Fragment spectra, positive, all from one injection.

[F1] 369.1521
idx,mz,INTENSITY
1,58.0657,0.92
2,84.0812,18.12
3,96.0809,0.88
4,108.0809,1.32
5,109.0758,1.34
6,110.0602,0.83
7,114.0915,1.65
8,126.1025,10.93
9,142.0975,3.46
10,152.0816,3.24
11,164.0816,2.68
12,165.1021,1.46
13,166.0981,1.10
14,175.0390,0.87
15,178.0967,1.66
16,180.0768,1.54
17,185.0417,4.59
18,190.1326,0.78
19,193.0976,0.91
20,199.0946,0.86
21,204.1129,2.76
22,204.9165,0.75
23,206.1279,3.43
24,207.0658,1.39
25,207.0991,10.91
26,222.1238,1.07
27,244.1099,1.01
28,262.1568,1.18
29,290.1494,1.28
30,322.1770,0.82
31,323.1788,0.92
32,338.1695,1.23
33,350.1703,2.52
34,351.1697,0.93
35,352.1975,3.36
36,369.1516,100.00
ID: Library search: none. No confident formula. Fragments with one fitting formula: 164.0816 C8H10N3O+, 152.0816 C7H10N3O+, 142.0975 C6H12N3O+, 114.0915 C6H12NO+, 109.0758 C6H9N2+, 108.0809 C7H10N+, 84.0812 C5H10N+, 58.0657 C3H8N+. Possible markers: 84.0812 (lysine or pipecolate immonium). Retention 131 s.

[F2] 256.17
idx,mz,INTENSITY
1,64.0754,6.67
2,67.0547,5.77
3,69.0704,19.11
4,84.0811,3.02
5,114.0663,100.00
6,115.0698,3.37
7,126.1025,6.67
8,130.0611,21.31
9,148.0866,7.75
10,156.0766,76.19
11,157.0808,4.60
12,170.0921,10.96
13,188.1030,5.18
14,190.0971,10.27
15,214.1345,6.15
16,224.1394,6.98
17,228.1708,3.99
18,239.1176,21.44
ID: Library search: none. No confident formula. Fragments with one fitting formula: 69.0704 C5H9+, 67.0547 C5H7+. Retention 129 s.

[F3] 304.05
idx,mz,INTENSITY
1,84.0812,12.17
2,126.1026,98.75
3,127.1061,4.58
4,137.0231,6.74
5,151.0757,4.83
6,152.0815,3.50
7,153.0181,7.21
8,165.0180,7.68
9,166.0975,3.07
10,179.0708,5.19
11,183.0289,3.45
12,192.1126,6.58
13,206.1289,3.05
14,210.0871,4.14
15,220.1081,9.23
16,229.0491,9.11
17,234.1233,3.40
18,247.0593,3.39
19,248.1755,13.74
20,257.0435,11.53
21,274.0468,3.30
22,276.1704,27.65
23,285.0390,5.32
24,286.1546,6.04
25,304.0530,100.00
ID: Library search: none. No confident formula. Fragments with one fitting formula: 84.0812 C5H10N+. Retention 131 s.

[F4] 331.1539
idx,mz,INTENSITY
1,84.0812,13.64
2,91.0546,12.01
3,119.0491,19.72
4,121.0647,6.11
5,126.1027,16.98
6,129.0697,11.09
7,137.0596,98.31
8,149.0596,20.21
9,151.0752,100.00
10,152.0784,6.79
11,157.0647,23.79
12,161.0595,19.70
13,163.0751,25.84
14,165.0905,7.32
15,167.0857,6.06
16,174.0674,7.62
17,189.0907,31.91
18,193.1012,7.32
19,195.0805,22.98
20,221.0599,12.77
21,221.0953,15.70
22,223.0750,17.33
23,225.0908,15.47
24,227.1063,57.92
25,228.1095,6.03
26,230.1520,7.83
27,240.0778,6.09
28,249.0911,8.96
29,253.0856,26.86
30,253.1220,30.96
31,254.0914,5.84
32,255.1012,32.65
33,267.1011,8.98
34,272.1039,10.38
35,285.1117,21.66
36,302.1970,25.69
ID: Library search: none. No confident formula. Fragments with one fitting formula: 129.0697 C10H9+, 121.0647 C8H9O+, 91.0546 C7H7+, 84.0812 C5H10N+. Retention 134 s.

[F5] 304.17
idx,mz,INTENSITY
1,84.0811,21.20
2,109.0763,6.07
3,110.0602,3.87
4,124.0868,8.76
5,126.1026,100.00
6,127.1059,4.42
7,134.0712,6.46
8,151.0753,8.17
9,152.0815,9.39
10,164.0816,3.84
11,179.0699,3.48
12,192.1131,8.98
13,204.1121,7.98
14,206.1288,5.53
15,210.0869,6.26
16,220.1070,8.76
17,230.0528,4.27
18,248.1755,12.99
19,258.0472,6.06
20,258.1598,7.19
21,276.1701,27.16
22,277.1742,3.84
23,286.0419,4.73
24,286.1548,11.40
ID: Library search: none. No confident formula. Fragments with one fitting formula: 124.0868 C6H10N3+, 109.0763 C6H9N2+, 84.0811 C5H10N+. Possible markers: 84.0811 (lysine or pipecolate immonium). Retention 133 s.

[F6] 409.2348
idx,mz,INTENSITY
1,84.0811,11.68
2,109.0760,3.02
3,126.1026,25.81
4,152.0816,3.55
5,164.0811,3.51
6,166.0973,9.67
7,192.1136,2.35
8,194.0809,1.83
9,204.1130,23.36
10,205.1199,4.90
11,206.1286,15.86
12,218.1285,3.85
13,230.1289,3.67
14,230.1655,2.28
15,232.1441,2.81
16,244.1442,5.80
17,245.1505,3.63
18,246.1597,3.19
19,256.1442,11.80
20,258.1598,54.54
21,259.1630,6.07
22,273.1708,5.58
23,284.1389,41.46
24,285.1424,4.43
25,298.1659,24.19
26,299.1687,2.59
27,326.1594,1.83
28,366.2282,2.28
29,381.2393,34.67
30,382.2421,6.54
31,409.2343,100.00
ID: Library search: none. No confident formula. Fragments with one fitting formula: 166.0973 C8H12N3O+, 152.0816 C7H10N3O+, 109.0760 C6H9N2+, 84.0811 C5H10N+. Possible markers: 84.0811 (lysine or pipecolate immonium). Retention 130 s.

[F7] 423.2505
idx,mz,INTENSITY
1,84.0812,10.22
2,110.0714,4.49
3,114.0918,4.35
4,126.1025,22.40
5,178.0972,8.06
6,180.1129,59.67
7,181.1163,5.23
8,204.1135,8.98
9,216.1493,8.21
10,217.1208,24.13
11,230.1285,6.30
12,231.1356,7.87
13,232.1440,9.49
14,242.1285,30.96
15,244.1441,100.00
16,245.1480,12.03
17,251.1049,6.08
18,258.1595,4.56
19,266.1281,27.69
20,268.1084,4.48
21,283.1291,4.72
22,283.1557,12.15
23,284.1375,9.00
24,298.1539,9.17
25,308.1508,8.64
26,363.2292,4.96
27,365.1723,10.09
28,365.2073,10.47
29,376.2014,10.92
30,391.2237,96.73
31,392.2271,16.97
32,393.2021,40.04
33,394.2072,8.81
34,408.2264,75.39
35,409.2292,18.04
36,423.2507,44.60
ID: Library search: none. No confident formula. Fragments with one fitting formula: 84.0812 C5H10N+. Retention 133 s.

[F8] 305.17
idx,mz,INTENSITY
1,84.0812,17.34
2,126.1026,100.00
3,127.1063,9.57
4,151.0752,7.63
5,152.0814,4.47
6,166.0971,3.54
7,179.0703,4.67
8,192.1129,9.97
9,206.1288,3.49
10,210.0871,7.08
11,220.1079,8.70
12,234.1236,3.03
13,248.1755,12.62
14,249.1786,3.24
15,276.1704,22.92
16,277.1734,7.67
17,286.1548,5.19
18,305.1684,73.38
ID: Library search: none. No confident formula. Fragments with one fitting formula: 84.0812 C5H10N+. Possible markers: 84.0812 (lysine or pipecolate immonium). Retention 130 s.

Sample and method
Organism: Euphorbiaceae
Instrument: Q-Exactive Plus
Study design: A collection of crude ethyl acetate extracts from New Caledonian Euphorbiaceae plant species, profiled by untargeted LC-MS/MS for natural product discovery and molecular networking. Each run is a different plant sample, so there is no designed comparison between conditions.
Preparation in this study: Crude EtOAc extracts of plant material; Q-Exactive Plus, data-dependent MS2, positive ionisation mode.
Extract: ethyl acetate
Material: plant crude extract
Method: Q-Exactive Plus, ddMS2, positive mode
Setting: New Caledonia
Study: New Caledonian Euphorbiaceae part1
